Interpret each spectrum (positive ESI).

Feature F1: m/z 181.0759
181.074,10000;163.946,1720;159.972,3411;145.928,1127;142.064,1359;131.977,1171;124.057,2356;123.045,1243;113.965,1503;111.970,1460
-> Likely inorganic or metal-containing ion. This scan alone may not settle the call. (p = 0.60). Eluted at 78 s.

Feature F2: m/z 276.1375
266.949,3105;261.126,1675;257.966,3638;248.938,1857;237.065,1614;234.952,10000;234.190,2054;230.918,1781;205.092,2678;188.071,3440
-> Ion formula probably C14H18N3O3+. This scan alone may not settle the call. Much of the strong signal is not assigned to this ion. Eluted at 122 s.

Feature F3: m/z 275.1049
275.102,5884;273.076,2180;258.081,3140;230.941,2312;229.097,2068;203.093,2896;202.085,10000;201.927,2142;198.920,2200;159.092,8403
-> Ion formula probably C14H15N2O4+. This scan alone may not settle the call. Eluted at 144 s.

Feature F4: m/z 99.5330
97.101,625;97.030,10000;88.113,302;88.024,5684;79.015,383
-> Not annotated. Eluted at 220 s.

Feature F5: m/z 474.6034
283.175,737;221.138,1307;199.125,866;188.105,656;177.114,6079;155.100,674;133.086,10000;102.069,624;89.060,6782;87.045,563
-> Fragments with one fitting formula: 89.060 C4H9O2+, 87.045 C4H7O2+. Eluted at 225 s.

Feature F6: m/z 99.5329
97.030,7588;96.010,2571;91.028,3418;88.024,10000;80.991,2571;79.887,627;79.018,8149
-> No confident match or formula. Eluted at 254 s.

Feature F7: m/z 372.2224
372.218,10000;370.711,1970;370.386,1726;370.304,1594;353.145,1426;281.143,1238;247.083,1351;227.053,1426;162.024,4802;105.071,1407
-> Ion formula probably C17H35NNaO4S+. Another ion of the same compound would help confirm this. Eluted at 337 s.

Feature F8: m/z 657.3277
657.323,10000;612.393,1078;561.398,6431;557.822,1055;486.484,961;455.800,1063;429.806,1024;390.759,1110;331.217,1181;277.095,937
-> Tentative formulas, best first: C38H49N4O2S2+, score 0.10. Eluted at 383 s.

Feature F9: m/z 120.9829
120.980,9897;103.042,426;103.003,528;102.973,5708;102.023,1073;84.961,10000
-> Neutral losses: H2O to 102.973, 2 H2O to 84.961. Eluted at 409 s.

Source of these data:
Source: Homo sapiens
MS platform: maXis
Run details: material: facial skin swab; clinical group: healthy; method: C18 reverse phase, ESI positive, maXis; extract: ethanol-water 1:1
Study: Shiseido skin samples
